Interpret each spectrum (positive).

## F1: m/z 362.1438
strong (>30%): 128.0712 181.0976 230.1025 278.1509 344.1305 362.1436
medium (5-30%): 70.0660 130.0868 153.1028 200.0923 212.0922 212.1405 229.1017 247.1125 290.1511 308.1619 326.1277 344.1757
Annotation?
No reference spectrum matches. No confident formula. Neutral losses: C5H8O4 to 230.1025, C6H10O5 to 200.0923. Small ions: 153.1028 C8H13N2O+, 130.0868 C6H12NO2+, 128.0712 C6H10NO2+, 70.0660 C4H8N+. It comes off at 138 s.

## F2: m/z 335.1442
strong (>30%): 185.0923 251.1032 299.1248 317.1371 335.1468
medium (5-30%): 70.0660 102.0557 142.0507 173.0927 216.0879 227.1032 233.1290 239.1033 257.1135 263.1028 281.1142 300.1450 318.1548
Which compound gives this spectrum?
Tentative composition C13H23N2O8+. It comes off at 138 s.
Peaks:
  m/z 70.0660 C4H8N+
  m/z 102.0557 C4H8NO2+
  m/z 142.0507 C6H8NO3+
  m/z 173.0927 C7H13N2O3+
  m/z 185.0923 C8H13N2O3+
  m/z 216.0879 C9H14NO5+
  m/z 227.1032 C10H15N2O4+
  m/z 239.1033 C11H15N2O4+
  m/z 251.1032 C12H15N2O4+
  m/z 257.1135 C11H17N2O5+
  m/z 281.1142 C13H17N2O5+
  m/z 299.1248 C13H19N2O6+
  m/z 335.1468 precursor

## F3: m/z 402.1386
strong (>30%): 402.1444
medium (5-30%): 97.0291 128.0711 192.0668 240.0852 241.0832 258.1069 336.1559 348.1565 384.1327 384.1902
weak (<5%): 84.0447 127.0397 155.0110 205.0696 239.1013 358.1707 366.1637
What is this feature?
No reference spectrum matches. No confident formula. Neutral losses: HCl to 366.1637. Small ions: 128.0711 C6H10NO2+, 127.0397 C6H7O3+, 97.0291 C5H5O2+, 84.0447 C4H6NO+. It comes off at 138 s.

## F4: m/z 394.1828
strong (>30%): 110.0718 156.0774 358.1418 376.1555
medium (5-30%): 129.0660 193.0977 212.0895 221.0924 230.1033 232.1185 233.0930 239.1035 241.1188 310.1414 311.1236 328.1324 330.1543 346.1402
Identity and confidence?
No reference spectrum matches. No confident formula. Small ions: 156.0774 C6H10N3O2+, 129.0660 C5H9N2O2+, 110.0718 C5H8N3+. It comes off at 138 s.

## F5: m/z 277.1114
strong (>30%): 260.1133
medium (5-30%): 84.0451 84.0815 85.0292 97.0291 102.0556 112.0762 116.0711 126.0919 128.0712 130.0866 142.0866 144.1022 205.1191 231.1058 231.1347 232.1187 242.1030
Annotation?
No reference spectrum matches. No confident formula. Small ions: 112.0762 C6H10NO+, 97.0291 C5H5O2+, 85.0292 C4H5O2+, 84.0815 C5H10N+, 84.0451 C4H6NO+. It comes off at 138 s.

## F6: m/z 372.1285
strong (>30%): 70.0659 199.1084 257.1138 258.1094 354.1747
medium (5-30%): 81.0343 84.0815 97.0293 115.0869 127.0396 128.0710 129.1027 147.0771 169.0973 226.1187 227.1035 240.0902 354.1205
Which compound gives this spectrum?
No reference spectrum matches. No confident formula. Neutral losses: H2O to 354.1205. Small ions: 147.0771 C5H11N2O3+, 129.1027 C6H13N2O+, 128.0710 C6H10NO2+, 127.0396 C6H7O3+, 115.0869 C5H11N2O+, 97.0293 C5H5O2+, 84.0815 C5H10N+, 81.0343 C5H5O+, 70.0659 C4H8N+. It comes off at 139 s.

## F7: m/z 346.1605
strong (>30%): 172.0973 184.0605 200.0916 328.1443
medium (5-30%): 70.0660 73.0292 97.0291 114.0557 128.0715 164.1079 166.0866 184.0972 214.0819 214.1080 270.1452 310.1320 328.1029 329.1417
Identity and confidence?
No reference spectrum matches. No confident formula. Small ions: 172.0973 C8H14NO3+, 164.1079 C10H14NO+, 128.0715 C6H10NO2+, 114.0557 C5H8NO2+, 97.0291 C5H5O2+, 73.0292 C3H5O2+, 70.0660 C4H8N+. It comes off at 139 s.

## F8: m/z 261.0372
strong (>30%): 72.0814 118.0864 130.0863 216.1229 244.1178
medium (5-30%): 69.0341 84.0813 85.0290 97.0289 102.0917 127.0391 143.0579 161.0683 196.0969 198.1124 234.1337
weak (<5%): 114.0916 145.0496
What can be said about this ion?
Composition C8H14KO7+; not identified further. This ion alone may not settle the call. Some main peaks are unassigned, so the spectrum may be mixed. It comes off at 139 s.

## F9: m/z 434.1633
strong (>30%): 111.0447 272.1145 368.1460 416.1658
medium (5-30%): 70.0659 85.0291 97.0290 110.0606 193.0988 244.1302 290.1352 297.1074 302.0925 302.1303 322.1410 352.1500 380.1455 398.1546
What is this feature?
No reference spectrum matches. No confident formula. Small ions: 111.0447 C6H7O2+, 110.0606 C6H8NO+, 97.0290 C5H5O2+, 85.0291 C4H5O2+, 70.0659 C4H8N+. It comes off at 139 s.

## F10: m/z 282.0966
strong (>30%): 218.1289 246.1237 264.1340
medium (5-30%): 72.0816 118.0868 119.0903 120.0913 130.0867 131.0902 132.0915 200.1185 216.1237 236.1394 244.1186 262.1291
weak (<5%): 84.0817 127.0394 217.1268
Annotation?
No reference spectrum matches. No confident formula. Small ions: 130.0867 C6H12NO2+, 118.0868 C5H12NO2+, 72.0816 C4H10N+. It comes off at 139 s.

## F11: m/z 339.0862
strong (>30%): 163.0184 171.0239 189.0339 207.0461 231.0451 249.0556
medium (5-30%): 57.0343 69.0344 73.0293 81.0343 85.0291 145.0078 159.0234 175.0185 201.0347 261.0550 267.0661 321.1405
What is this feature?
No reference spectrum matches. No confident formula. Neutral losses: C5H8O4 to 207.0461, C6H12O6 to 159.0234. Small ions: 85.0291 C4H5O2+, 81.0343 C5H5O+, 73.0293 C3H5O2+, 69.0344 C4H5O+, 57.0343 C3H5O+. It comes off at 139 s.

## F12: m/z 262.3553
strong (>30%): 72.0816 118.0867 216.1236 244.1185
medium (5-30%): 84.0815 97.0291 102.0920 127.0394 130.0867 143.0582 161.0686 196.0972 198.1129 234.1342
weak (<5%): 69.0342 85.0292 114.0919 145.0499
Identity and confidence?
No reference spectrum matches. No confident formula. It comes off at 139 s.

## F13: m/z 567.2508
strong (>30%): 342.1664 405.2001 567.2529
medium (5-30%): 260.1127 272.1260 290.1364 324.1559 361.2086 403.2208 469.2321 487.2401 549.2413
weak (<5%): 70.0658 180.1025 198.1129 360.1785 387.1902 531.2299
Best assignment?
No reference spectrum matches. No confident formula. Neutral losses: C6H10O5 to 405.2001. Small ions: 70.0658 C4H8N+. It comes off at 139 s.

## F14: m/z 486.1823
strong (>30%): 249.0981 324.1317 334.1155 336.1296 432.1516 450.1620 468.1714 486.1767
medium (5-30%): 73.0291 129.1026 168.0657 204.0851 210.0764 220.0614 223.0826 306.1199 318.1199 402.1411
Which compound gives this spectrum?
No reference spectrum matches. No confident formula. Neutral losses: C6H10O5 to 324.1317, C6H12O6 to 306.1199. Small ions: 129.1026 C6H13N2O+, 73.0291 C3H5O2+. It comes off at 139 s.

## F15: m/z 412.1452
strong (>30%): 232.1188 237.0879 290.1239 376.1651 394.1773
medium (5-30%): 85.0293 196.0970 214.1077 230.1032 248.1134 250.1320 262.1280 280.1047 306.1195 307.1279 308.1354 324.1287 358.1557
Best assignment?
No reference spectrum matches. No confident formula. Neutral losses: C5H8O4 to 280.1047. Small ions: 85.0293 C4H5O2+. It comes off at 139 s.

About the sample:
Source given for the study: cereal vinegar sediment (food)
Mass spectrometer: Q Exactive HF-X
Sample: extract: 80% methanol; material: cereal vinegar sediment; method: positive mode, HSS T3, Q Exactive HF-X
Project: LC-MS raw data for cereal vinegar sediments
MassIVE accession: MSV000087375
